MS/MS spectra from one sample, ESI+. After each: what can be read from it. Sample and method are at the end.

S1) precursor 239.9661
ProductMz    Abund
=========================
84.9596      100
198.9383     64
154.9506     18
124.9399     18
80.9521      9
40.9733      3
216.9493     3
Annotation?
Likely inorganic or metal-containing ion. It comes off at 0.6 min.

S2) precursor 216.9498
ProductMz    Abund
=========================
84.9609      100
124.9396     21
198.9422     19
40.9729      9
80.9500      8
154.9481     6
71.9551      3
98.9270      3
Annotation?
Likely inorganic or metal-containing ion. It comes off at 0.6 min.

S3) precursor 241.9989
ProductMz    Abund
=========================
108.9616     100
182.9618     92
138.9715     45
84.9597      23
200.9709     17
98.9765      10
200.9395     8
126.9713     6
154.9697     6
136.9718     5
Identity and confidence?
Likely inorganic or metal-containing ion. It comes off at 0.6 min.

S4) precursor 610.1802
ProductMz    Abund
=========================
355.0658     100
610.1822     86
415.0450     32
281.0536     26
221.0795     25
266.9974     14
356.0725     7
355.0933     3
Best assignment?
Likely siloxane background ion. It comes off at 0.1 min.

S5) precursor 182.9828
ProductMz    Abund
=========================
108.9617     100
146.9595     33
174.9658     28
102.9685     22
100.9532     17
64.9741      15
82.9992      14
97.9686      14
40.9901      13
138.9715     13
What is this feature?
Likely inorganic or metal-containing ion. It comes off at 0.6 min.

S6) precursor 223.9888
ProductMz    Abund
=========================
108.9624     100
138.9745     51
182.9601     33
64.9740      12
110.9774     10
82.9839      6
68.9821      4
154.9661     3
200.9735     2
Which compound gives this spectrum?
Likely inorganic or metal-containing ion. It comes off at 0.6 min.

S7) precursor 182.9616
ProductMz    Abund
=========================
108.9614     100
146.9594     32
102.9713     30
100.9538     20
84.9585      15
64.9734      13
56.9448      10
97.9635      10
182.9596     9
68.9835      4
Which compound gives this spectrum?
Likely inorganic or metal-containing ion. This scan alone may not settle the call. It comes off at 0.6 min.

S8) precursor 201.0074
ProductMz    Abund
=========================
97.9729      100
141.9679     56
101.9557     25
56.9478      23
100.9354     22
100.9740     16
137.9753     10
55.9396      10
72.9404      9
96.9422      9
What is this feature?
Likely inorganic or metal-containing ion. It comes off at 0.2 min.

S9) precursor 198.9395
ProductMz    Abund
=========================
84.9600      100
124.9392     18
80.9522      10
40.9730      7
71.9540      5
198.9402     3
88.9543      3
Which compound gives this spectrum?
Likely inorganic or metal-containing ion. It comes off at 0.6 min.

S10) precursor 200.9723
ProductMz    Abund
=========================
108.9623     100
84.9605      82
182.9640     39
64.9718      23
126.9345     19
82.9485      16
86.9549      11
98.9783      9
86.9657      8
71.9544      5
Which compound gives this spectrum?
Likely inorganic or metal-containing ion. This scan alone may not settle the call. It comes off at 0.6 min.

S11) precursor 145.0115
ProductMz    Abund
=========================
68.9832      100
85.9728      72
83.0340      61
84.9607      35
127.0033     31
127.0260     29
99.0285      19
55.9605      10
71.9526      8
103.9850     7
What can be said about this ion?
Likely inorganic or metal-containing ion. It comes off at 0.6 min.

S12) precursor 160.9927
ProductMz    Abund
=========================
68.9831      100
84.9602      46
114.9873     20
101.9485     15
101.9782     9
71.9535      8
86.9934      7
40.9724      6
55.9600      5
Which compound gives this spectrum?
Likely inorganic or metal-containing ion. It comes off at 0.6 min.

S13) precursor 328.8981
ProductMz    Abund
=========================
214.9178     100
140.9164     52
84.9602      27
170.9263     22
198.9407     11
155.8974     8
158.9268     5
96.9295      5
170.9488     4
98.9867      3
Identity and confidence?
Likely inorganic or metal-containing ion. It comes off at 0.6 min.

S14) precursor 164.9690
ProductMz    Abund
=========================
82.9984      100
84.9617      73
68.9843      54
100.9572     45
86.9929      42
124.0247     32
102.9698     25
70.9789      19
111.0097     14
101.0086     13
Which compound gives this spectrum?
Likely inorganic or metal-containing ion. It comes off at 0.6 min.

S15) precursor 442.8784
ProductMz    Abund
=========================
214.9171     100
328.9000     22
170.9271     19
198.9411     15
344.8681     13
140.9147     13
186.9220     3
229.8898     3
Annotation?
Likely inorganic or metal-containing ion. It comes off at 0.6 min.

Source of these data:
Source given for the study: unidentified soil organisms
Instrument: TripleTOF 5600
Material: soil
Method: positive mode, TripleTOF 5600
Title: Nitrogen deposition soil samples
